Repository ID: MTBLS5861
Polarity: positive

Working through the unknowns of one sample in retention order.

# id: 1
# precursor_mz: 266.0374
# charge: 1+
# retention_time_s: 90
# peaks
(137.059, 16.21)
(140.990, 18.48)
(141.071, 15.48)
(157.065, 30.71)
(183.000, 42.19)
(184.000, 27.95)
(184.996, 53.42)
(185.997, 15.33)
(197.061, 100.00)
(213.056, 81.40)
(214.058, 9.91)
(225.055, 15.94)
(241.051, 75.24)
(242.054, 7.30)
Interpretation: No confident match or formula.

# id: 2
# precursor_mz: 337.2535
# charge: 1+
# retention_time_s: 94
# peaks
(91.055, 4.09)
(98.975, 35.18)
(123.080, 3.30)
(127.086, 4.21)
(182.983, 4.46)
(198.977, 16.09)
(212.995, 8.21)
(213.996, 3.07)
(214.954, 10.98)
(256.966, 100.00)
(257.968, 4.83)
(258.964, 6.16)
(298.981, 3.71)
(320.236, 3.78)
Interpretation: Tentative composition C24H33O+. Another ion of the same compound would help confirm this. Some main peaks are unassigned, so the spectrum may be mixed.

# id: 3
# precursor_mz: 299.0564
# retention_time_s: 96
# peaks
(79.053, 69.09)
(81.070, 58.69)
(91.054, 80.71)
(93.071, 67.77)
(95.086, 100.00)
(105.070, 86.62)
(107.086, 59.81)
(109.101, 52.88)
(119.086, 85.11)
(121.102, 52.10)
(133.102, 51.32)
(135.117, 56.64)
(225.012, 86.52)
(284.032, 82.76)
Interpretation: Fragments with one fitting formula: 109.101 C8H13+, 105.070 C8H9+, 95.086 C7H11+, 93.071 C7H9+, 91.054 C7H7+, 81.070 C6H9+. Often a marker: 91.054 (benzyl or tropylium); isomers are possible.

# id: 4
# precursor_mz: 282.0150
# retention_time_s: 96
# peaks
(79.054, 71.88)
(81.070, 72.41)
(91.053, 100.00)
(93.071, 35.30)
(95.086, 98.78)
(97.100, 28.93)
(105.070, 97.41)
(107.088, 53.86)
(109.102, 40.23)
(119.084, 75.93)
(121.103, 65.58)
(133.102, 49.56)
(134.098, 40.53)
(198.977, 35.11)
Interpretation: Fragments with one fitting formula: 81.070 C6H9+, 79.054 C6H7+.

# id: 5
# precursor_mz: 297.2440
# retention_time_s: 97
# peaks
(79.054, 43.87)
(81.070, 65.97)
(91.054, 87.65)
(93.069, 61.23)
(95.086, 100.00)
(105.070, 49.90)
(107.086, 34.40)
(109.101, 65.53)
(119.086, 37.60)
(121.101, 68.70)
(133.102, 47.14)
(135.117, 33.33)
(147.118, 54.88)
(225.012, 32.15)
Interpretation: Tentatively the lipid FA 18:2;O (C18H32O3, [M+H]+). Confidence 0.53.
Peaks: 147.118 = C11H15+ (C7H18O3 lost) | 135.117 = C10H15+ (C8H18O3 lost) | 133.102 = C10H13+ (C8H20O3 lost) | 121.101 = C9H13+ (C9H20O3 lost) | 119.086 = C9H11+ (C9H22O3 lost) | 109.101 = C8H13+ (C10H20O3 lost) | 107.086 = C8H11+ (C10H22O3 lost) | 105.070 = C8H9+ (C10H24O3 lost) | 95.086 = C7H11+ | 93.069 = C7H9+ | 91.054 = C7H7+ | 81.070 = C6H9+ | 79.054 = C6H7+

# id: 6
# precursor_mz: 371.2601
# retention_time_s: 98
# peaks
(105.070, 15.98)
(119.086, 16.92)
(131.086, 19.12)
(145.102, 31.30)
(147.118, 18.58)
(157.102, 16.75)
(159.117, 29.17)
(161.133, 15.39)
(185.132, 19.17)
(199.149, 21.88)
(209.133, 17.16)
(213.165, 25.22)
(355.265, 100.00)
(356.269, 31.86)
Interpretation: The ion is C24H35O3+. Confidence 1.00.
Peaks: 213.165 = C16H21+ (C8H14O3 lost) | 209.133 = C16H17+ (C8H18O3 lost) | 199.149 = C15H19+ (C9H16O3 lost) | 185.132 = C14H17+ (C10H18O3 lost) | 161.133 = C12H17+ | 159.117 = C12H15+ | 157.102 = C12H13+ | 147.118 = C11H15+ | 145.102 = C11H13+ | 131.086 = C10H11+ | 119.086 = C9H11+ | 105.070 = C8H9+

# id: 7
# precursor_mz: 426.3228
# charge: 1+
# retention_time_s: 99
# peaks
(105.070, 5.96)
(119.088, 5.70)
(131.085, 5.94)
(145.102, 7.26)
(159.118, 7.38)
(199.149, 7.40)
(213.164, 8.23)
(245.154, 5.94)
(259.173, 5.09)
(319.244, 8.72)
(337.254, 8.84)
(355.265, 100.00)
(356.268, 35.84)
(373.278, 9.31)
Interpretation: Fragments with one fitting formula: 159.118 C12H15+, 145.102 C11H13+, 105.070 C8H9+.

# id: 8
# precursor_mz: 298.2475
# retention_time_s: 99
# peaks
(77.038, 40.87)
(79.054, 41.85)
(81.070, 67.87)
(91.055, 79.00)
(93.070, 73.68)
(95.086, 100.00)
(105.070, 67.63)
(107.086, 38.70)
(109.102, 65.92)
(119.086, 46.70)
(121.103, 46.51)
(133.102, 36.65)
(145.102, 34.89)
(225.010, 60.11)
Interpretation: Tentative composition C18H33O3+. What was isolated is the M+1 isotope of that ion. Confidence 0.77.

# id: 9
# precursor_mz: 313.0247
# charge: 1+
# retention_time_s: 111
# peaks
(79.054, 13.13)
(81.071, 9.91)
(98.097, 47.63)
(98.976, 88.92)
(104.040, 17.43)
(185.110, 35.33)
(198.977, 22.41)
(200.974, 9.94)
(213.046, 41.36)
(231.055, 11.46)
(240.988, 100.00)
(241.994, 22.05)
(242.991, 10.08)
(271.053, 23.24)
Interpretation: Fragments with one fitting formula: 98.097 C6H12N+, 81.071 C6H9+, 79.054 C6H7+.

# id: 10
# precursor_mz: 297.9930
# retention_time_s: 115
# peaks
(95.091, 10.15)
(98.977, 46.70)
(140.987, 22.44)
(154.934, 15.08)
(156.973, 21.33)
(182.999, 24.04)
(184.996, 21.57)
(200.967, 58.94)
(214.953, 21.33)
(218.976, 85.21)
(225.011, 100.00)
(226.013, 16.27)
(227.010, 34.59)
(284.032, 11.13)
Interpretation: Mass differences fit C2H8NO4P to 156.973.

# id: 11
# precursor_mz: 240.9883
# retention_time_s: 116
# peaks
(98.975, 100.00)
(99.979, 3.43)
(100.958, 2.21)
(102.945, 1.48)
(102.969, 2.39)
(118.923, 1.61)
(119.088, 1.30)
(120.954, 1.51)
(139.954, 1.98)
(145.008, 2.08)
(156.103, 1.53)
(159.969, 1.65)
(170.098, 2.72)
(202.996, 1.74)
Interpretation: Reads as inorganic or metal-containing ion. Confidence 0.80.

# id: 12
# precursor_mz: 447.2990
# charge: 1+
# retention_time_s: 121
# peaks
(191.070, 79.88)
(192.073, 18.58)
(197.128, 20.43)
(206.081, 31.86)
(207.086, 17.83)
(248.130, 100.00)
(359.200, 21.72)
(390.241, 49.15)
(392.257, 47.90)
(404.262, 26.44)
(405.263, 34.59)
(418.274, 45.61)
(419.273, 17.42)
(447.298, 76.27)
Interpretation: Ranked ion formulas (unconfirmed): C24H39N4O4+ (64% of fragment height).

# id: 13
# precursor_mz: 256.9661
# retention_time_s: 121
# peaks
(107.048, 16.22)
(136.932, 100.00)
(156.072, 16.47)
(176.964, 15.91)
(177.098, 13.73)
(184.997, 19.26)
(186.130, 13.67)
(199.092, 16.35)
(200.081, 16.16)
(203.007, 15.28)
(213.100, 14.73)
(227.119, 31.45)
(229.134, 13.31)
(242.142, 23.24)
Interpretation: Unassigned.

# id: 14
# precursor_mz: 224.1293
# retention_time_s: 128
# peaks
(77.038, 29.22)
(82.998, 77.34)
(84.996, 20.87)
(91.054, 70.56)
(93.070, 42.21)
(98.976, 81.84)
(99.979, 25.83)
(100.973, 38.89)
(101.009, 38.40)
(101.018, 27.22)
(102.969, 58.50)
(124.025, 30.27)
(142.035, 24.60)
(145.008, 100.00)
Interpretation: Tentative composition C12H18NO3+. Some main peaks are unassigned, so the spectrum may be mixed.

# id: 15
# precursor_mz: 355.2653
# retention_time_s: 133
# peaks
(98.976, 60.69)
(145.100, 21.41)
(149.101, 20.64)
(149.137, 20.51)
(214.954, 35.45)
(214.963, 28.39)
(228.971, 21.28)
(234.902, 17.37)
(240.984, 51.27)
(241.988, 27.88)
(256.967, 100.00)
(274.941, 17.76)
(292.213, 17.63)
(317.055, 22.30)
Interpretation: Tentative composition C24H35O2+. Some main peaks are unassigned, so the spectrum may be mixed.

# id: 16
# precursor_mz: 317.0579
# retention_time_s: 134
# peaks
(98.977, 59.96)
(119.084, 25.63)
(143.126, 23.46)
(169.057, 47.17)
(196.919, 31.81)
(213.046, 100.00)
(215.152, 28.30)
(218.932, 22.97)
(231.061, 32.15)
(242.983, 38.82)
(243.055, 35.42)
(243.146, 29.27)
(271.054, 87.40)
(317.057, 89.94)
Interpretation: Mass differences fit C2H2O3 to 243.055.

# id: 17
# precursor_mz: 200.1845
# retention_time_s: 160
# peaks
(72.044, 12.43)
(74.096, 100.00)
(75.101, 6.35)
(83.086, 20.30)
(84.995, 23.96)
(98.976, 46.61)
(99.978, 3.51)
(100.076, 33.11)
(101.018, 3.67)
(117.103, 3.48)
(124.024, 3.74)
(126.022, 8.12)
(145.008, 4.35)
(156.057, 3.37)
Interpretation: No confident match or formula.

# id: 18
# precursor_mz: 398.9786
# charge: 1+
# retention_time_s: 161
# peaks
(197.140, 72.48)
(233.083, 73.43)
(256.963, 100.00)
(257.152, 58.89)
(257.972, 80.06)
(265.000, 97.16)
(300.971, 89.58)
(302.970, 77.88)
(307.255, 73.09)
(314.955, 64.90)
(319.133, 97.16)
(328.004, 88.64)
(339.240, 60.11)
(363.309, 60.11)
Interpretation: No confident match or formula.

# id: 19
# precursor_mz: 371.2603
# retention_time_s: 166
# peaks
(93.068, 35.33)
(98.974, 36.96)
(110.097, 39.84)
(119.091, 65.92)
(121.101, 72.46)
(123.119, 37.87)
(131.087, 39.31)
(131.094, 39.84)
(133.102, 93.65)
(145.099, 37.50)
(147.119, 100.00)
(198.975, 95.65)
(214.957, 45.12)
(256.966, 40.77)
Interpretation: Tentative composition C24H35O3+. Some main peaks are unassigned, so the spectrum may be mixed.

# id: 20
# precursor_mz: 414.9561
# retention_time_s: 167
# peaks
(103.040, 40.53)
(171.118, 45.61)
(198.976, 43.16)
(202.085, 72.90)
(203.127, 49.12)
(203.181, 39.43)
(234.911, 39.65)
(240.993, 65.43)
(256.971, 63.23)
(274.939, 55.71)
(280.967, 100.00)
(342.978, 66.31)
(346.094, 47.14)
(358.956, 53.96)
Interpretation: Fragments with one fitting formula: 171.118 C13H15+, 103.040 C4H7O3+.

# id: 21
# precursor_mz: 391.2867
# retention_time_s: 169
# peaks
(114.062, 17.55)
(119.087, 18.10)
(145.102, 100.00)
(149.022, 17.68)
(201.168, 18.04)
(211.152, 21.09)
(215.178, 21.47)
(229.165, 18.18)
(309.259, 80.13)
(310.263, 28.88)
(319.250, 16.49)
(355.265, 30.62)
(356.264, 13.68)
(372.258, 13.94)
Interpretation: The ion is C24H39O4+.

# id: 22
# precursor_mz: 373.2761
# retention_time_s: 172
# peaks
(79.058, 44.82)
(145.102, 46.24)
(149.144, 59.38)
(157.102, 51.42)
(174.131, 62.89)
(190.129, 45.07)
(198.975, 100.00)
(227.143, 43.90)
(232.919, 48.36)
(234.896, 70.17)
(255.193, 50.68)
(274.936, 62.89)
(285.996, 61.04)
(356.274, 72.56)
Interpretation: Tentative composition C24H37O3+. Some main peaks are unassigned, so the spectrum may be mixed.

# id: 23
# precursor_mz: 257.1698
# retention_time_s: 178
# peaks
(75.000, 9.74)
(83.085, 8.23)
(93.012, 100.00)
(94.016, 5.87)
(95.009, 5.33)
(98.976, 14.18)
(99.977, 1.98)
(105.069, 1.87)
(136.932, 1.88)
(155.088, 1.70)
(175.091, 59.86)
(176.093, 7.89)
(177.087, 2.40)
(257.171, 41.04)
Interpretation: Ion C13H25N2OS+, likely [M+H]+ of C13H24N2OS; structure open. Confidence 0.73.
Peaks: 257.171 = precursor | 175.091 = C7H15N2OS+ (C6H10 lost) | 83.085 = C6H11+ (C7H14N2OS lost)

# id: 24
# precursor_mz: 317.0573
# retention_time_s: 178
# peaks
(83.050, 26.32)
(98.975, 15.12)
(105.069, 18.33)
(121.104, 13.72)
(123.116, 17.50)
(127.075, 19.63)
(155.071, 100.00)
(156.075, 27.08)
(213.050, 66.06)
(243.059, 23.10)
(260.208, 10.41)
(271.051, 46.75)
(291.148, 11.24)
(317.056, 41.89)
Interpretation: Mass differences fit CH2O2 to 271.051. Fragments with one fitting formula: 83.050 C5H7O+. The spectrum may be mixed.

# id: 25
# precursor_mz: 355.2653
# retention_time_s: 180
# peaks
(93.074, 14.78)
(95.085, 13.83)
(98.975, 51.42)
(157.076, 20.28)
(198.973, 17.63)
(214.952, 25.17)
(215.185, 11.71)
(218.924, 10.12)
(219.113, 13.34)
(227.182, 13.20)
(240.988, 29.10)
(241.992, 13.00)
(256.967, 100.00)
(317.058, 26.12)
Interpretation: Tentative composition C24H35O2+. This scan alone may not settle the call. Some main peaks are unassigned, so the spectrum may be mixed.

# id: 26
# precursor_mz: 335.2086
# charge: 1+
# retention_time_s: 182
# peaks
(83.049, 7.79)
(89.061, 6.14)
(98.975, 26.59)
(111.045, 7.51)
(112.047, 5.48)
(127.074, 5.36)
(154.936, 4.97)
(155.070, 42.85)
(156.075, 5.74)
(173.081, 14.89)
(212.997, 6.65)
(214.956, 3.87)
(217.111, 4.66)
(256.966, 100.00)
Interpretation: The ion is C16H31O7+. Another ion of the same compound would help confirm this. Some main peaks are unassigned, so the spectrum may be mixed.

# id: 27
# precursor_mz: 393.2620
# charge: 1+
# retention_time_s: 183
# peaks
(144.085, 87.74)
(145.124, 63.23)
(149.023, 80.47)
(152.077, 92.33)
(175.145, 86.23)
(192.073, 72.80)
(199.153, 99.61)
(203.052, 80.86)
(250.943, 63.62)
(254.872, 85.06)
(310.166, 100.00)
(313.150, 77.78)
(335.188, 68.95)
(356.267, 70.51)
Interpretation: The ion is C18H37N2O7+. Another ion of the same compound would help confirm this. Some main peaks are unassigned, so the spectrum may be mixed.

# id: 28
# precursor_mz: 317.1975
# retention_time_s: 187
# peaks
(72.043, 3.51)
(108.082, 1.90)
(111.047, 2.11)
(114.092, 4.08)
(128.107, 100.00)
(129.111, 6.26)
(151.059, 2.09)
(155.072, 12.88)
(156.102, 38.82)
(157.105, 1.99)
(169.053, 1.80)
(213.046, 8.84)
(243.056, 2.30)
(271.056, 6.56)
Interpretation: Tentative composition C16H29O6+. This scan alone may not settle the call. Some main peaks are unassigned, so the spectrum may be mixed.

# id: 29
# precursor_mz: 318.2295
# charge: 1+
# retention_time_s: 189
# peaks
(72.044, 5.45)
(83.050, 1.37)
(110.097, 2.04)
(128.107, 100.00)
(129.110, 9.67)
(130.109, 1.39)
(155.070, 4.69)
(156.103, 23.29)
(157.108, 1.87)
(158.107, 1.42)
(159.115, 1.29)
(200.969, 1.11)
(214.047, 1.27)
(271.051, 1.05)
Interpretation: Ranked ion formulas (unconfirmed): C16H32NO5+ (66% of fragment height). If right, neutral C16H31NO5, [M+H]+. If C16H32NO5+: fragments: 156.103 C8H14NO2+, 155.070 C8H11O3+, 128.107 C7H14NO+, 72.044 C3H6NO+.
